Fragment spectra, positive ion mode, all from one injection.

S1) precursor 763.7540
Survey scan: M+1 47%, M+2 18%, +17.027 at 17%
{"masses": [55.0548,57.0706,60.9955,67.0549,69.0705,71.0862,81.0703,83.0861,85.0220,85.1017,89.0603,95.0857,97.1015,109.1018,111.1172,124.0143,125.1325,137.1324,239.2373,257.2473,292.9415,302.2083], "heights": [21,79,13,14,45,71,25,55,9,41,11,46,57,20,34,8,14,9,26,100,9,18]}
Small ions: 137.1324 C10H17+, 125.1325 C9H17+, 111.1172 C8H15+, 109.1018 C8H13+, 97.1015 C7H13+, 95.0857 C7H11+, 89.0603 C4H9O2+, 85.1017 C6H13+, 83.0861 C6H11+, 81.0703 C6H9+, 71.0862 C5H11+, 69.0705 C5H9+, 67.0549 C5H7+, 57.0706 C4H9+, 55.0548 C4H7+. No confident formula. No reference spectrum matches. RT 900 s.

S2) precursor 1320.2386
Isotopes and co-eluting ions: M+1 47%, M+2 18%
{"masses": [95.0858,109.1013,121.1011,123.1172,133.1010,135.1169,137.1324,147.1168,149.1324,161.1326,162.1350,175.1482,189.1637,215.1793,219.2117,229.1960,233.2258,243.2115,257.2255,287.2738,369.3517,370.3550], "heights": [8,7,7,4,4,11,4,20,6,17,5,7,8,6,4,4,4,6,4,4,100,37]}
Small ions: 161.1326 C12H17+, 149.1324 C11H17+, 147.1168 C11H15+, 135.1169 C10H15+, 121.1011 C9H13+, 109.1013 C8H13+, 95.0858 C7H11+. No confident formula. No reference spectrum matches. RT 900 s.

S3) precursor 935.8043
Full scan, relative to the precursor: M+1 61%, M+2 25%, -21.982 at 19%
{"masses": [67.0550,69.0706,71.0860,81.0705,83.0863,95.0861,109.1018,121.1011,135.1172,240.0379,302.1608,303.2281,601.5233,623.5035,625.5169,631.5668,633.5801,651.5323,653.5469,655.5643,679.5593,935.8039], "heights": [3,2,2,4,4,4,2,1,2,1,4,1,3,6,2,4,2,1,8,5,2,100], "ann": ["C5H7+","C5H9+","C5H11+","C6H9+","C6H11+","C7H11+","C8H13+","C9H13+","C10H15+","","","","C39H69O4+","C39H68NaO4+","C39H70NaO4+","","C39H78NaO4+","C41H72NaO4+","","C41H76NaO4+","","C59H108NaO6+ precursor"]}
Ion formula C59H108NaO6+; adduct and structure open. (p = 0.95). RT 904 s.

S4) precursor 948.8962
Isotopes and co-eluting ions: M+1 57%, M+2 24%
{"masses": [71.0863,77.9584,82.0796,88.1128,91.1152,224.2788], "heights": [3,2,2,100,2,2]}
Ion formula probably C60H118NO6+. (p = 0.85). RT 905 s.

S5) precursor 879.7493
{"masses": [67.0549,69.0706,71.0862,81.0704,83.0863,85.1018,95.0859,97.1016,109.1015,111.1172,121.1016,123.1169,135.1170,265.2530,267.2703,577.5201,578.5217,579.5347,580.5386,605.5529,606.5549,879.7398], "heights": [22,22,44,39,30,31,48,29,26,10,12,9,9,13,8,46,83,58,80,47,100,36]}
Small ions: 135.1170 C10H15+, 123.1169 C9H15+, 121.1016 C9H13+, 111.1172 C8H15+, 109.1015 C8H13+, 97.1016 C7H13+, 95.0859 C7H11+, 85.1018 C6H13+, 83.0863 C6H11+, 81.0704 C6H9+, 71.0862 C5H11+, 69.0706 C5H9+, 67.0549 C5H7+. No confident formula. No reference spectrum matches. The spectrum may be mixed. RT 908 s.

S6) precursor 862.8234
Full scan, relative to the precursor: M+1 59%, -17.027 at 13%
{"masses": [60.9973,67.0549,69.0704,71.0862,81.0704,83.0859,85.1019,95.0860,97.1016,99.1171,109.1015,111.1173,302.2043,563.5394,565.5549,575.4995,577.5154,589.5507,702.9037], "heights": [16,18,16,100,29,30,61,24,31,18,13,16,19,20,42,18,16,35,11], "ann": ["","C5H7+","C5H9+","C5H11+","C6H9+","C6H11+","C6H13+","C7H11+","C7H13+","C7H15+","C8H13+","C8H15+","","C37H71O3+","C37H73O3+","","","",""]}
Ion formula probably C55H108NO5+. RT 915 s.

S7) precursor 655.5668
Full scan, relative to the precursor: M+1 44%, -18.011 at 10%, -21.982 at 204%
{"masses": [55.0549,57.0706,67.0548,69.0706,71.0862,79.0548,81.0704,83.0860,85.1018,91.0548,93.0704,95.0860,97.1015,105.0703,107.0862,109.1016,117.0702,119.0860,121.1014,123.1172,133.1010,655.5649], "heights": [16,58,42,28,48,18,60,28,32,39,25,62,23,30,17,31,16,29,16,16,17,100], "ann": ["C4H7+","C4H9+","C5H7+","C5H9+","C5H11+","C6H7+","C6H9+","C6H11+","C6H13+","C7H7+","C7H9+","C7H11+","C7H13+","C8H9+","C8H11+","C8H13+","C9H9+","C9H11+","C9H13+","C9H15+","C10H13+","C43H75O4+ precursor"]}
Ion formula probably C43H75O4+. RT 916 s.

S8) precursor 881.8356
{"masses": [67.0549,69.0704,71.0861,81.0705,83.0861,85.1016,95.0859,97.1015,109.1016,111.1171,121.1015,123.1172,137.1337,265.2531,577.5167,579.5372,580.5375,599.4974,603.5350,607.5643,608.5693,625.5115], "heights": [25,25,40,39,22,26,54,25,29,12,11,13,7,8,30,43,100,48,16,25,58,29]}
Ion formula C55H110NO6+; adduct and structure open. What was isolated is the M+1 isotope of that ion. (p = 0.98) The spectrum may be mixed. RT 916 s.

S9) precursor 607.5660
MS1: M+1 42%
{"masses": [55.0550,57.0706,60.9784,67.0549,69.0705,71.0862,81.0705,83.0862,85.1017,95.0860,97.1016,99.1173,109.1015,111.1171,123.1172,125.1330,137.1327,214.8223,214.8432,239.2366,267.2682,607.5664], "heights": [9,90,5,18,20,83,37,29,54,58,27,6,36,9,18,4,9,19,5,10,5,100], "ann": ["C4H7+","C4H9+","","C5H7+","C5H9+","C5H11+","C6H9+","C6H11+","C6H13+","C7H11+","C7H13+","C7H15+","C8H13+","C8H15+","C9H15+","C9H17+","C10H17+","","","","C18H35O+","C39H75O4+ precursor"]}
C39H75O4+; most likely C39H76O5 as [M+H-H2O]+. No structure assigned. (p = 0.88). RT 923 s.

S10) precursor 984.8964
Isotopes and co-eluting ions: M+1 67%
{"masses": [69.0705,71.0861,79.0546,81.0706,83.0860,85.1016,93.0703,95.0860,97.1015,107.0859,109.1016,121.1014,123.1170,135.1167,214.9081,214.9286,599.5032,601.5165,627.5351,661.6097,685.6057,687.6274], "heights": [18,19,11,46,18,14,18,46,21,11,32,17,13,12,14,18,48,14,15,23,33,100], "ann": ["C5H9+","C5H11+","C6H7+","C6H9+","C6H11+","C6H13+","C7H9+","C7H11+","C7H13+","C8H11+","C8H13+","C9H13+","C9H15+","C10H15+","","","C39H67O4+","","C41H71O4+","","C44H79NO4+•",""]}
Ion formula C63H118NO6+; adduct and structure open. Class: Glycerolipids. (p = 1.00). RT 927 s.

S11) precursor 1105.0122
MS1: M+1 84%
{"masses": [81.0705,83.0863,85.1020,95.0861,97.1020,109.1017,111.1172,121.1012,123.1170,135.1170,137.1324,239.2373,265.2544,302.1608,320.3301,549.4922,551.5041,575.5034,577.5202,577.6228,805.7319,831.7450], "heights": [23,24,17,36,14,19,6,6,11,8,6,24,8,8,12,13,22,11,100,6,43,64], "ann": ["C6H9+","C6H11+","C6H13+","C7H11+","C7H13+","C8H13+","C8H15+","C9H13+","C9H15+","C10H15+","C10H17+","C16H31O+","C18H33O+","C14H24NO6+","","","","","","","C51H97O6+","C53H99O6+"]}
Ion formula C69H134NO8+; adduct and structure open. (p = 0.91). RT 928 s.

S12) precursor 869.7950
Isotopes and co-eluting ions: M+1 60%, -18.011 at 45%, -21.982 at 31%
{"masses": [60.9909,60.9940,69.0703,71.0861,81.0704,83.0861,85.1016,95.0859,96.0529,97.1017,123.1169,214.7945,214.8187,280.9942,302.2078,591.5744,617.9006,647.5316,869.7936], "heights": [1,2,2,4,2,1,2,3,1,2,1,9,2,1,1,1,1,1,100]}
Ion formula probably C55H106NaO5+. Another ion of the same compound would help confirm this. RT 932 s.

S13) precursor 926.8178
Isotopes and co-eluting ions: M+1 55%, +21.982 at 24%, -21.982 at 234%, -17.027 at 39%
{"masses": [67.0550,69.0704,71.0862,81.0705,83.0861,85.1019,93.0703,95.0860,97.1018,109.1016,121.1019,123.1171,135.1167,264.2680,292.3003,302.2073,577.5184,603.5338,605.5466,627.5302,629.5457,926.8253], "heights": [42,35,36,57,34,17,19,60,34,31,26,19,18,79,18,17,18,20,22,43,32,100], "ann": ["C5H7+","C5H9+","C5H11+","C6H9+","C6H11+","C6H13+","C7H9+","C7H11+","C7H13+","C8H13+","C9H13+","C9H15+","C10H15+","","C20H38N+","","","","","","","C59H108NO6+ precursor"]}
Ion formula C59H108NO6+; adduct and structure open. (p = 1.00). RT 934 s.

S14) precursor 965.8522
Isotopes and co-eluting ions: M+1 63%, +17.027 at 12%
{"masses": [67.0547,69.0705,71.0862,81.0705,83.0862,85.1018,95.0862,97.1016,109.1019,121.1017,135.1172,577.5175,599.5006,625.5181,627.5372,653.5460,655.5621,661.6161,683.5941,687.6323,709.6123,965.8517], "heights": [2,2,2,3,2,2,4,3,2,2,2,2,3,2,2,2,2,4,8,2,4,100], "ann": ["C5H7+","C5H9+","C5H11+","C6H9+","C6H11+","C6H13+","C7H11+","C7H13+","C8H13+","C9H13+","C10H15+","C35H70NaO4+","C37H68NaO4+","C39H70NaO4+","","","","C43H81O4+","","C45H83O4+","C45H82NaO4+","C61H114NaO6+ precursor"]}
Ion formula C61H114NaO6+; adduct and structure open. (p = 0.97). RT 938 s.

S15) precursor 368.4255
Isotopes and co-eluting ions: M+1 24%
{"masses": [60.0813,60.9991,368.4254], "heights": [1,1,100], "ann": ["C3H10N+","","C25H54N+ precursor"]}
Ion formula probably C25H54N+. Class: Organonitrogen compounds. (p = 0.74). RT 940 s.

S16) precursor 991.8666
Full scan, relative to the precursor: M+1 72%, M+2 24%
{"masses": [69.0702,71.0862,74.0971,81.0707,83.0861,85.1019,95.0861,97.1015,102.1284,109.1016,601.5204,603.5402,623.5040,625.5178,681.5793,687.6294,689.6460,704.0072,709.6053,711.6260,721.6387,991.8661], "heights": [2,2,2,4,2,2,4,2,2,3,2,1,4,2,2,2,3,1,5,3,1,100], "ann": ["C5H9+","C5H11+","","C6H9+","C6H11+","C6H13+","C7H11+","C7H13+","","C8H13+","","","C39H68NaO4+","C39H70NaO4+","C43H78NaO4+","","","","","C45H84NaO4+","C45H85O6+","C63H116NaO6+ precursor"]}
Ion formula C63H116NaO6+; adduct and structure open. Class: Glycerolipids. (p = 0.96). RT 940 s.

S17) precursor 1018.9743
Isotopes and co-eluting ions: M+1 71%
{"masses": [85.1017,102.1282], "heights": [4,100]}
Ion formula probably C65H128NO6+. (p = 0.88). RT 942 s.

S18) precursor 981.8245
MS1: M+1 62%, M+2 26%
{"masses": [71.0860,81.0704,85.1015,88.1123,95.0861,102.1279,127.9759,176.1471,176.1660,491.9508,510.3943,942.4414], "heights": [65,44,42,47,100,52,36,34,35,36,35,38], "ann": ["C5H11+","C6H9+","C6H13+","","C7H11+","","","","","","C30H54O6+•",""]}
Ion formula probably C61H114KO6+. RT 943 s.

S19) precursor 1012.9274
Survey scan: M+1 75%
{"masses": [71.0860,81.0706,83.0860,85.1016,93.0704,95.0860,97.1020,107.0862,109.1018,121.1017,123.1168,135.1166,137.1326,215.0129,599.4996,627.5344,629.5473,687.6240,689.6450,711.6208,713.6416,715.6591], "heights": [43,87,39,30,35,97,41,28,50,40,36,26,21,65,44,87,24,27,78,21,75,100], "ann": ["C5H11+","C6H9+","C6H11+","C6H13+","C7H9+","C7H11+","C7H13+","C8H11+","C8H13+","C9H13+","C9H15+","C10H15+","C10H17+","","","C41H71O4+","","","C45H85O4+","C46H81NO4+•","",""]}
Ion formula C65H122NO6+; adduct and structure open. (p = 0.99). RT 944 s.

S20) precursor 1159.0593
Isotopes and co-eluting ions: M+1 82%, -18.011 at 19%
{"masses": [81.0705,83.0860,85.1017,95.0859,97.1017,109.1016,111.1169,121.1016,123.1171,135.1167,137.1321,265.2529,501.4654,519.4764,575.4994,577.5179,603.5352,605.5497,631.5654,857.7585,859.7750,885.7877], "heights": [59,40,20,73,35,56,18,28,30,26,14,18,19,27,29,27,100,92,24,63,86,25], "ann": ["C6H9+","C6H11+","C6H13+","C7H11+","C7H13+","C8H13+","C8H15+","C9H13+","C9H15+","C10H15+","C10H17+","C18H33O+","","","","","","","","C55H101O6+","C55H103O6+",""]}
Ion formula C73H140NO8+; adduct and structure open. Class: Glycerolipids. (p = 0.92). RT 944 s.

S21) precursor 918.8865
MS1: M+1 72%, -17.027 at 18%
{"masses": [69.0703,71.0862,81.0702,83.0861,85.1018,95.0860,97.1015,99.1174,102.1282,105.0360,109.1014,111.1170,256.0757,591.5708,619.6021,639.9009,645.6125,659.5930], "heights": [25,100,19,27,72,18,32,15,6,6,11,15,7,72,46,8,16,13], "ann": ["C5H9+","C5H11+","C6H9+","C6H11+","C6H13+","C7H11+","C7H13+","C7H15+","","","C8H13+","C8H15+","","C39H75O3+","C41H79O3+","","",""]}
C59H116NO5+; most likely C59H112O5 as [M+NH4]+. No structure assigned. (p = 0.72). RT 949 s.

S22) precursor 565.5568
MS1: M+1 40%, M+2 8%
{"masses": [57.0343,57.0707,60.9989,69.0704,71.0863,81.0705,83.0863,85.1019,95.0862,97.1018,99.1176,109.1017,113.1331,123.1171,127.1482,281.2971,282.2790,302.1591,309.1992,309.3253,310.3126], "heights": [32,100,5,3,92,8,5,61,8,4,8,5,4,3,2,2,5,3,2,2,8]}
Tentative formulas, best first: C37H73O3+ 0.89. The first would be C37H72O3 as [M+H]+. Under C37H73O3+: main product ions: 113.1331 C8H17+, 109.1017 C8H13+, 99.1176 C7H15+, 97.1018 C7H13+, 95.0862 C7H11+, 85.1019 C6H13+, 83.0863 C6H11+, 81.0705 C6H9+, 71.0863 C5H11+, 57.0707 C4H9+, 57.0343 C3H5O+. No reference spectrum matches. RT 951 s.

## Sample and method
Sample origin: Mus musculus
Acquired on: Thermo Q Exactive HF-X Orbitrap
This injection: material: liver; strain: C57BL/6J; extract: water/methanol/MTBE liquid-liquid partition; genotype: p53 K316P mutant; method: reversed phase C18 lipidomics, positive/negative switching; experimental factor(s): p53 K316P m/m
Title: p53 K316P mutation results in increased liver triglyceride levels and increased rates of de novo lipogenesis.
